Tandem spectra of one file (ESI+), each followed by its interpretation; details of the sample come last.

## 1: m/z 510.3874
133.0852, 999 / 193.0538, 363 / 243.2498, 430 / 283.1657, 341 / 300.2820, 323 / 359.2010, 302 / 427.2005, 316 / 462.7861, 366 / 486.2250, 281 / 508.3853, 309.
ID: Formula: undetermined. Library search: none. tR 293 s.

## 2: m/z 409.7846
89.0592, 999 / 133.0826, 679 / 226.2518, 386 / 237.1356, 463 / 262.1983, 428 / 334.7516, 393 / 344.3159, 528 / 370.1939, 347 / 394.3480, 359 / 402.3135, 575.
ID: Neutral losses: C2H5NO2 to 334.7516. Small ions: 89.0592 C4H9O2+. Formula: undetermined. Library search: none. tR 299 s.

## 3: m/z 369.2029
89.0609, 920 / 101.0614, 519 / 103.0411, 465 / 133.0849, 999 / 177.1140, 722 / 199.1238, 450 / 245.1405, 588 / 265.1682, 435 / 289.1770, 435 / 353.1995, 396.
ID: Ion formula probably C16H30N2NaO6+. This ion alone may not settle the call. tR 191 s.
Peak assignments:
- 89.0609 C4H9O2+
- 101.0614 C5H9O2+
- 133.0849 C6H13O3+
- 199.1238 C13H15N2+

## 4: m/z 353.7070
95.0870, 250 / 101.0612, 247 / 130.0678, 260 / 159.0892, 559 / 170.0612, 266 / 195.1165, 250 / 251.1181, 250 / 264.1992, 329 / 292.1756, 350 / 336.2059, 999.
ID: Small ions: 101.0612 C5H9O2+, 95.0870 C7H11+. Formula: undetermined. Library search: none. tR 182 s.

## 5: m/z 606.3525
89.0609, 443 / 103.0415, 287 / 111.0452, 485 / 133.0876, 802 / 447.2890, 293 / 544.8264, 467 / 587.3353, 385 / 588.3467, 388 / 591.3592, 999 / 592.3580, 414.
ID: Neutral losses: H2O to 588.3467. Small ions: 89.0609 C4H9O2+. Formula: undetermined. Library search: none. tR 176 s.

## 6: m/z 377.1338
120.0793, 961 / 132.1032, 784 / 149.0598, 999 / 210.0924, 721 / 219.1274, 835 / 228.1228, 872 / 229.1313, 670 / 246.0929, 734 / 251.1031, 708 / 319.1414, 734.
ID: Tentative formulas, best first: C18H21N2O7+ (score 0.43, explains 95%). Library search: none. tR 143 s.

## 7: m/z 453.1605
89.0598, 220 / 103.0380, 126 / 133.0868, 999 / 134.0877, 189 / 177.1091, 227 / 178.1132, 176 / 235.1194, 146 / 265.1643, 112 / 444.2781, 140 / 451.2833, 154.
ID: Small ions: 103.0380 C4H7O3+, 89.0598 C4H9O2+. Formula: undetermined. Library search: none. tR 201 s.

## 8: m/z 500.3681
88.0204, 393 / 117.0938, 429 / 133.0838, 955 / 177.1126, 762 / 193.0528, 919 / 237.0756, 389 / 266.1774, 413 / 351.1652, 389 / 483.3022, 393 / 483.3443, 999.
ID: Neutral losses: NH3 to 483.3443. Formula: undetermined. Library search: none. tR 267 s.

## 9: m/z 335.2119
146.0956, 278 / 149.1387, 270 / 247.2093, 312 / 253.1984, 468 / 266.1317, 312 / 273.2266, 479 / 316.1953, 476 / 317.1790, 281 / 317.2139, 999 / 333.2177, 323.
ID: Ion formula probably C20H29O4+. What was isolated is the M+2 isotope of that ion. tR 269 s.

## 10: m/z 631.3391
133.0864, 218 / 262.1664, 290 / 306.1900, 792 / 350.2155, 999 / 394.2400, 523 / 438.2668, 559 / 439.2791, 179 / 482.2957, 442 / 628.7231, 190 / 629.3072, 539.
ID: Formula: undetermined. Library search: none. tR 176 s.

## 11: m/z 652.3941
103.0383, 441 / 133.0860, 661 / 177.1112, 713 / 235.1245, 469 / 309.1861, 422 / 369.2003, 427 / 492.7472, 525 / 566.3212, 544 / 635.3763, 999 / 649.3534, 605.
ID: Small ions: 103.0383 C4H7O3+. Formula: undetermined. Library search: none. tR 184 s.

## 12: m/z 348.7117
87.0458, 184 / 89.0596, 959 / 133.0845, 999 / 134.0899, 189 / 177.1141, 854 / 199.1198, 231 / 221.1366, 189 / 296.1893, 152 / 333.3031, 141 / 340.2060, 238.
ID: Small ions: 89.0596 C4H9O2+, 87.0458 C4H7O2+. Formula: undetermined. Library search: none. tR 186 s.

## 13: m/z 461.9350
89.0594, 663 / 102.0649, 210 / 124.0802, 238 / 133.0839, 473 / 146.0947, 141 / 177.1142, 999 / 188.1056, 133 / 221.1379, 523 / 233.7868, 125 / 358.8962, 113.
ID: Small ions: 89.0594 C4H9O2+. Formula: undetermined. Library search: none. tR 224 s.

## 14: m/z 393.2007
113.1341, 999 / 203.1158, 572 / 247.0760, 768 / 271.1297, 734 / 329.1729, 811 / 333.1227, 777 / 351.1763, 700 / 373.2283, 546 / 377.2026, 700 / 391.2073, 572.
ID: Small ions: 113.1341 C8H17+. Formula: undetermined. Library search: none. tR 152 s.

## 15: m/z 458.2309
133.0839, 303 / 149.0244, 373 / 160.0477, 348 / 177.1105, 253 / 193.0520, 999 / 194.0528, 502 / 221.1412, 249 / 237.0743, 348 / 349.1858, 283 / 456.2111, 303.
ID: Formula: undetermined. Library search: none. tR 234 s.

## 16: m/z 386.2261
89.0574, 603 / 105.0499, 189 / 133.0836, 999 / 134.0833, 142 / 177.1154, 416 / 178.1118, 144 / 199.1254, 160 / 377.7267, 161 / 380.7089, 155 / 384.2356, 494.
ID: Formula: undetermined. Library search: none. tR 192 s.

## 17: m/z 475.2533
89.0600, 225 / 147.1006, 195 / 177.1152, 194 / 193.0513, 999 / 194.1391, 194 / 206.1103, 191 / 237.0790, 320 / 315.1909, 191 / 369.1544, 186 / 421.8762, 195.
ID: Small ions: 89.0600 C4H9O2+. Formula: undetermined. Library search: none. tR 235 s.

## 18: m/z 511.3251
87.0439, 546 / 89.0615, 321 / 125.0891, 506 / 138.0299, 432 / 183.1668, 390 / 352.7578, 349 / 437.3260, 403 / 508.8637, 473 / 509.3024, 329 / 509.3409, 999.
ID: Neutral losses: C2H2O3 to 437.3260. Small ions: 89.0615 C4H9O2+, 87.0439 C4H7O2+. Formula: undetermined. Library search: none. tR 301 s.

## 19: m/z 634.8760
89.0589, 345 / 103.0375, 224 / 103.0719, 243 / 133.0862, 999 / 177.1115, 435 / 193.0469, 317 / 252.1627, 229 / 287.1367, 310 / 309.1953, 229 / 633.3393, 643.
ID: Small ions: 103.0375 C4H7O3+, 89.0589 C4H9O2+. Formula: undetermined. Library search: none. tR 219 s.

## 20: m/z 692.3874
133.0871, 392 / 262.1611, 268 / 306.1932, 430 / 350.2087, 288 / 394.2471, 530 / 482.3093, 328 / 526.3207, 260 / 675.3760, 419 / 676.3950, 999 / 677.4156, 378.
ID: Tentative formulas, best first: C33H58NO14+ (score 0.21, explains 83%). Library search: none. tR 180 s.

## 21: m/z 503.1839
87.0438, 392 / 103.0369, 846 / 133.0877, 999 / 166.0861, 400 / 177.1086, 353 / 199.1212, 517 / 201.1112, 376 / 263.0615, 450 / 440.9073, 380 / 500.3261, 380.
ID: Small ions: 103.0369 C4H7O3+, 87.0438 C4H7O2+. Formula: undetermined. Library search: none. tR 230 s.

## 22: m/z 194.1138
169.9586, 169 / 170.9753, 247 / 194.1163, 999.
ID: Ion formula probably C9H17NNaO2+. This ion alone may not settle the call. tR 97 s.

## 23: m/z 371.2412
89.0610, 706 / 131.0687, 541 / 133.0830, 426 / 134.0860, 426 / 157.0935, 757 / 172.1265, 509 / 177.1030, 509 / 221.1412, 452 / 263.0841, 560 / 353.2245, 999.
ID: Small ions: 89.0610 C4H9O2+. Formula: undetermined. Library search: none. tR 186 s.

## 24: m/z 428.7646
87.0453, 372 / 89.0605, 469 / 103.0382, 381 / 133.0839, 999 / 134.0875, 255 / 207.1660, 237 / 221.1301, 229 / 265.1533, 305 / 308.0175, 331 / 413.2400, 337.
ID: Small ions: 103.0382 C4H7O3+, 89.0605 C4H9O2+, 87.0453 C4H7O2+. Formula: undetermined. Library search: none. tR 197 s.

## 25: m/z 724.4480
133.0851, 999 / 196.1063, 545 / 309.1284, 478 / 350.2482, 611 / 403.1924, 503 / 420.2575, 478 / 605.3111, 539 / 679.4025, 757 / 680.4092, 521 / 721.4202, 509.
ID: Formula: undetermined. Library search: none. tR 186 s.

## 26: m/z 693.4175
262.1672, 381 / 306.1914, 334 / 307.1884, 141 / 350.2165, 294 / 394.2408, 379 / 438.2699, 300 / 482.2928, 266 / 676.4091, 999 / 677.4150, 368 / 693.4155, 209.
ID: Formula: undetermined. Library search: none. tR 181 s.

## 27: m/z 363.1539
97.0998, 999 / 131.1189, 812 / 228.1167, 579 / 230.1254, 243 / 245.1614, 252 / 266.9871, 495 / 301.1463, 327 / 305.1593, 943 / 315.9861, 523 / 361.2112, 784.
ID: Small ions: 97.0998 C7H13+. Tentative formulas, best first: C18H23N2O6+ (score 0.13, explains 69%). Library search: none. tR 132 s.

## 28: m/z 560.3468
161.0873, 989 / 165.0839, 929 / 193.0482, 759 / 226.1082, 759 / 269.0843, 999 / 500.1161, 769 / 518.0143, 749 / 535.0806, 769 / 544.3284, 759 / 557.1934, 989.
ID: Tentatively Diphenhydramine-N-oxide, C[N+](C)([O-])CCOC(c1ccccc1)c1ccccc1 (C17H21NO2, [2M+NH4]+). Class: Benzene and substituted derivatives. This ion alone may not settle the call. tR 227 s.
Peak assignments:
- 193.0482 C10H9O4+
- 226.1082 C11H16NO4+

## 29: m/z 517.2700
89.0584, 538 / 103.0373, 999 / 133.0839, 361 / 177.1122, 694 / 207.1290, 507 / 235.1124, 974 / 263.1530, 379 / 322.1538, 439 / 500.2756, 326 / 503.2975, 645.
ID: Small ions: 103.0373 C4H7O3+, 89.0584 C4H9O2+. Formula: undetermined. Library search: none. tR 170 s.

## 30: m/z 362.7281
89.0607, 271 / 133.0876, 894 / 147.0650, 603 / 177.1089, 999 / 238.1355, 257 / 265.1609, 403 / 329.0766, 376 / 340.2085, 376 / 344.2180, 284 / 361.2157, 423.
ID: Small ions: 89.0607 C4H9O2+. Formula: undetermined. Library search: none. tR 187 s.

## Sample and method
Species: Homo sapiens
Mass spectrometer: maXis
Preparation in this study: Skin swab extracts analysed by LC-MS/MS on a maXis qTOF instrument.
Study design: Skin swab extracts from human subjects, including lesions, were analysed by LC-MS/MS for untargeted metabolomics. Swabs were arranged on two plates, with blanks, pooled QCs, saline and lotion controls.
Material: skin swab extract
Dataset: skin swabs
